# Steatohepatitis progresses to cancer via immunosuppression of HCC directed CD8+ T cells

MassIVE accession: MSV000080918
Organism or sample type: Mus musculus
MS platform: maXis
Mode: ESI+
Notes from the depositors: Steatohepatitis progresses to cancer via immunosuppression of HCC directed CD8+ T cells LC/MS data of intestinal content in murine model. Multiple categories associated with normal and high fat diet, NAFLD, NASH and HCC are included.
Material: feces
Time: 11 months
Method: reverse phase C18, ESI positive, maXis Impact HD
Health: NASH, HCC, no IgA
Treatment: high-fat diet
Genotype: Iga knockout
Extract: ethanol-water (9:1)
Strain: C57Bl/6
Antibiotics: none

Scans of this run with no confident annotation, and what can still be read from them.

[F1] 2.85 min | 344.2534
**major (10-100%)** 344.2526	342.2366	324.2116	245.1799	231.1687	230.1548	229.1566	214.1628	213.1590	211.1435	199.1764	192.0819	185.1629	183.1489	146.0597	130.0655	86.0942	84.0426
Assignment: Tentative composition C17H34N3O4+. A better scan would help confirm this.

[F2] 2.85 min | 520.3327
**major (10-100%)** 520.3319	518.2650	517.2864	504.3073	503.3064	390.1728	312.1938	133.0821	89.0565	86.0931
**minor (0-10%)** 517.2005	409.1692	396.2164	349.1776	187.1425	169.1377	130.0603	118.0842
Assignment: Tentative composition C22H50NO12+. A better scan would help confirm this.

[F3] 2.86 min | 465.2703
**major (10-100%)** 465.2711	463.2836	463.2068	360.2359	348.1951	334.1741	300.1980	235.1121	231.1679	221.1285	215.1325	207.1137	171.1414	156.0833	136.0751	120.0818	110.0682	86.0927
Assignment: Tentative composition C23H37N4O6+.

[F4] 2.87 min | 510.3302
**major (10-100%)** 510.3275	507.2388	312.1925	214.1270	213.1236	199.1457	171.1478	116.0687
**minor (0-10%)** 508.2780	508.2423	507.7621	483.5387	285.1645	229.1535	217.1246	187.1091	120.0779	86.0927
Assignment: Tentative composition C25H44N5O6+. A better scan would help confirm this.
Peaks:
510.3275 C25H44N5O6+ (precursor)
312.1925 C17H28O5+•
229.1535 C11H21N2O3+
213.1236 C10H17N2O3+
171.1478 C9H19N2O+
Ranked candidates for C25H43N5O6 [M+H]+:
CC(C)C(N)C(=O)NC(C(=O)NC(C(=O)N1CCCC1C(=O)N1CCCC1C(=O)O)C(C)C)C(C)C, p=0.41
other, p=0.59

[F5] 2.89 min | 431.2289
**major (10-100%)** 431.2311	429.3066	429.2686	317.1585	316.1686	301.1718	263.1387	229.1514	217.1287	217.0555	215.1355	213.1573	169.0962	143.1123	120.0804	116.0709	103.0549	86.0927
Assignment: Small ions: 120.0804 C8H10N+, 116.0709 C5H10NO2+. Often a marker: 120.0804 (phenylalanine immonium); isomers are possible. Formula: undetermined. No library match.

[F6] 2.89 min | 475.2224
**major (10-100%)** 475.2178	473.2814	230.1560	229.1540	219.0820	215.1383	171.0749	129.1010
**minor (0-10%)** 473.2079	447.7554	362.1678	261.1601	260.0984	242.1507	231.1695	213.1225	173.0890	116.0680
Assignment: Ion C20H35N4O7S+, likely [M+H]+ of C20H34N4O7S; structure open. A better scan would help confirm this.
Peaks:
475.2178 C20H35N4O7S+ (precursor)
362.1678 C18H24N3O5+
261.1601 C15H21N2O2+
231.1695 C11H23N2O3+
229.1540 C11H21N2O3+
219.0820 C13H15OS+
215.1383 C10H19N2O3+
213.1225 C10H17N2O3+
171.0749 C7H11N2O3+
129.1010 C6H13N2O+
Ranked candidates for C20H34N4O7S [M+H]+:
CCC(C)C(NC(=O)C1CCCN1C(=O)C(CCSC)NC(=O)C(N)CC(=O)O)C(=O)O (in silico), p=0.08
CSCCC(NC(=O)C(N)CC(=O)O)C(=O)N1CCCC1C(=O)NC(CC(C)C)C(=O)O (in silico), p=0.03
other, p=0.89

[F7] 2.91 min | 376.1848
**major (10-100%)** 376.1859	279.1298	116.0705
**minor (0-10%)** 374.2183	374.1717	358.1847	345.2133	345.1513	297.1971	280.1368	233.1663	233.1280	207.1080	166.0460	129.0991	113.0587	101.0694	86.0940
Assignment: Tentative composition C19H26N3O5+. A better scan would help confirm this.

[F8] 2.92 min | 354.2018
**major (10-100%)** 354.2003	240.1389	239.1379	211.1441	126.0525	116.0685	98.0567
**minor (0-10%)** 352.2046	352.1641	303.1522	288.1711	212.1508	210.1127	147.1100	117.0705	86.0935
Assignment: Tentative composition C17H28N3O5+. A better scan would help confirm this.

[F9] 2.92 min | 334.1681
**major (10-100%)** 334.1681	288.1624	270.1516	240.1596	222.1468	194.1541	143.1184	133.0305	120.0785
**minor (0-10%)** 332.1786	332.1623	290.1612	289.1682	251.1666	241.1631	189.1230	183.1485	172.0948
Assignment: Ion C15H28NO5S+, likely [M+H]+ of C15H27NO5S; structure open.
Peaks:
334.1681 C15H28NO5S+ (precursor)
288.1624 C14H26NO3S+
270.1516 C14H24NO2S+
251.1666 C12H27O3S+
240.1596 C13H22NO3+
222.1468 C13H20NO2+
194.1541 C12H20NO+
133.0305 C5H9O2S+
Ranked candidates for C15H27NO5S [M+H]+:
CSCCC(NC(=O)CCCCCCCCC(=O)O)C(=O)O (in silico), p=0.16
other, p=0.84

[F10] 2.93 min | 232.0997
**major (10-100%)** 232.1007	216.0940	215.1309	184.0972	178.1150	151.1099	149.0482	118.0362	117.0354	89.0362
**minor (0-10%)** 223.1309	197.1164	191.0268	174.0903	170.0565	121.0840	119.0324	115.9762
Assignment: Composition C10H18NO3S+; not identified further. A better scan would help confirm this.

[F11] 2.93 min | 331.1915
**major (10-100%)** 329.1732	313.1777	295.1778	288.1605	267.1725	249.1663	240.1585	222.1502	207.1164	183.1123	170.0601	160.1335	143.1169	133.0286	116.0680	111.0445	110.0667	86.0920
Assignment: Composition C20H27O4+; not identified further. A better scan would help confirm this. Much of the strong signal is not assigned to this ion.

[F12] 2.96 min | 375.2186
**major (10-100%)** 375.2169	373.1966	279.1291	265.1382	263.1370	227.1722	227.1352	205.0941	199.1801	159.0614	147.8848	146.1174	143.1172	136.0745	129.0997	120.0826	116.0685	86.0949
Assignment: Small ions: 146.1174 C7H16NO2+. Formula: undetermined. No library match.

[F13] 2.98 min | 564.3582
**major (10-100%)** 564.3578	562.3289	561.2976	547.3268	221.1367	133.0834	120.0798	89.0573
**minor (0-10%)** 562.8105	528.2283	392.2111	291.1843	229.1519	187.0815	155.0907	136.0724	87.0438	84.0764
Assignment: Tentative composition C24H54NO13+. A better scan would help confirm this.

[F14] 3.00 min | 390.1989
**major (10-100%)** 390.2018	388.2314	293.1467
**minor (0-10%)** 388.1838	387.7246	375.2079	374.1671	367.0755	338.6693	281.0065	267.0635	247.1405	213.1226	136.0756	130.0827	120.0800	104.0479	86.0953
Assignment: Small ions: 136.0756 C8H10NO+, 120.0800 C8H10N+, 86.0953 C5H12N+. Often a marker: 136.0756 (tyrosine immonium), 120.0800 (phenylalanine immonium), 86.0953 (leucine or isoleucine immonium); isomers are possible. Formula: undetermined. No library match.

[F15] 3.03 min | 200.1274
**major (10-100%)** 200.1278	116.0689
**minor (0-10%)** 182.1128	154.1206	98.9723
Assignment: Composition C10H18NO3+; not identified further. A better scan would help confirm this.

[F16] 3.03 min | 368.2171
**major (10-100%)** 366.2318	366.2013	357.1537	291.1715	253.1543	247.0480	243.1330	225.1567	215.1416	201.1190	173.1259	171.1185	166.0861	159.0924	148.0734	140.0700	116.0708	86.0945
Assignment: Tentative composition C18H30N3O5+.

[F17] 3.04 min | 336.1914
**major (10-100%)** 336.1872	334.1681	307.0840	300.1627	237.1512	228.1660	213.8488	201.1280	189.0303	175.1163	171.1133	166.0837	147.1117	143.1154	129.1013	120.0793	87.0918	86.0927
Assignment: Tentative composition C17H26N3O4+.

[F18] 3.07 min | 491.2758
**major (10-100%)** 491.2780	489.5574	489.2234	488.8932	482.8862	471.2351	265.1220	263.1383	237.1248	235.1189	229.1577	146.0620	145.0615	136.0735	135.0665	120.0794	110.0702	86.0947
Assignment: Small ions: 120.0794 C8H10N+, 110.0702 C5H8N3+. Often a marker: 120.0794 (phenylalanine immonium), 110.0702 (histidine immonium); isomers are possible. Formula: undetermined. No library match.

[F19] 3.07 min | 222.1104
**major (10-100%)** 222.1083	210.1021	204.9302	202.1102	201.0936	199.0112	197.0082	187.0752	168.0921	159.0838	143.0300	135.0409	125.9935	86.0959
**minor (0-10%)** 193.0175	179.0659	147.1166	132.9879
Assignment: Tentative composition C10H17NNaO3+. Another ion of the same compound would help confirm this.

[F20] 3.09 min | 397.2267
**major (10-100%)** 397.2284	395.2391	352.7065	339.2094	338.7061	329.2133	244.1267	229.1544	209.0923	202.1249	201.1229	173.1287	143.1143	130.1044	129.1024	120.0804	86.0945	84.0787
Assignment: Small ions: 129.1024 C6H13N2O+, 120.0804 C8H10N+. Often a marker: 120.0804 (phenylalanine immonium); isomers are possible. Formula: undetermined. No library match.

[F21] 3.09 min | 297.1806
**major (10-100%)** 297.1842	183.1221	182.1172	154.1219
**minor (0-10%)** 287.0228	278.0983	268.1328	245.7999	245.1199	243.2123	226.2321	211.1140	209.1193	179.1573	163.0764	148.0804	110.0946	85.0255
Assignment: Ion C15H25N2O4+, likely [M+H]+ of C15H24N2O4; structure open.
Peaks:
182.1172 C10H16NO2+
154.1219 C9H16NO+

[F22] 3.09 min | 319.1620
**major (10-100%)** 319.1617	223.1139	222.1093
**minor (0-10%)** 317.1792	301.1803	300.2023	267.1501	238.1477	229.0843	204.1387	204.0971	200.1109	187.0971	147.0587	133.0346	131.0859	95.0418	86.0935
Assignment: Tentative composition C15H24N2NaO4+.

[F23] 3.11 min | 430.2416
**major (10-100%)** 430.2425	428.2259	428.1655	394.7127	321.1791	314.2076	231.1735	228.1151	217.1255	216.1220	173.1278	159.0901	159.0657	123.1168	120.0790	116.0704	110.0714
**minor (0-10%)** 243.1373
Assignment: Tentative composition C21H36NO8+. A better scan would help confirm this.

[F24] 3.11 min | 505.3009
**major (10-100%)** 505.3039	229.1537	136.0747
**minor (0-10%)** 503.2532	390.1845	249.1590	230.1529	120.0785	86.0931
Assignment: [M+H]+ of C26H40N4O6; a weak lead is CCC(C)C(NC(=O)C1CCCN1C(=O)C(NC(=O)C(N)Cc1ccc(O)cc1)C(C)CC)C(=O)O or something close to it.
Peaks:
505.3039 C26H41N4O6+ (precursor)
249.1590 C14H21N2O2+
230.1529 C15H20NO+
229.1537 C11H21N2O3+
136.0747 C8H10NO+
Ranked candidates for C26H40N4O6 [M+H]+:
CCC(C)C(NC(=O)C1CCCN1C(=O)C(NC(=O)C(N)Cc1ccc(O)cc1)C(C)CC)C(=O)O, p=0.12
other, p=0.88

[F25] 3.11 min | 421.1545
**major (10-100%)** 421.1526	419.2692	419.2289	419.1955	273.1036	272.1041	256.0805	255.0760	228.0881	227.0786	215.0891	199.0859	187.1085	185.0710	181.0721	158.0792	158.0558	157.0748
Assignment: Tentative composition C19H25N4O5S+. A better scan would help confirm this.
Peaks:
421.1526 C19H25N4O5S+ (precursor)
273.1036 C15H17N2OS+
272.1041 C11H18N3O3S+
227.0786 C10H13NO5+•
185.0710 C11H9N2O+
181.0721 C7H9N4O2+
158.0558 C5H8N3O3+
157.0748 C10H9N2+
